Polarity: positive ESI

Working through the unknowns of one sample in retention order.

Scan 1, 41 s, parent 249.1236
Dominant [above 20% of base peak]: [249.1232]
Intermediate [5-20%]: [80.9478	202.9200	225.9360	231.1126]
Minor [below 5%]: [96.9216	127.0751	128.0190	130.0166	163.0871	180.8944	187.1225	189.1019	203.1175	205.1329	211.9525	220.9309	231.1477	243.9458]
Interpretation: Precursor loses H2O to 231.1126, CO2 to 205.1329, CH2O2 to 203.1175. Ion formula probably C13H17N2O3+.

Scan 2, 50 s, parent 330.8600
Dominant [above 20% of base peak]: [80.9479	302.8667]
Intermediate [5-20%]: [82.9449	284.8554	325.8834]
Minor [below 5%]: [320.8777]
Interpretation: Reads as inorganic or metal-containing ion. Confidence 0.80.

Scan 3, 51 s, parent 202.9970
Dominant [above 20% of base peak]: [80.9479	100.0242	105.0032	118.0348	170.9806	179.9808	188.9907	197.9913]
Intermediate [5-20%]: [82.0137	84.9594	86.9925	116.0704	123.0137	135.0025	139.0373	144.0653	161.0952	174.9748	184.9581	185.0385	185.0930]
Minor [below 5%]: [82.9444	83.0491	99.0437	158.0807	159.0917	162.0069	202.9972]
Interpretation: No confident formula. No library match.
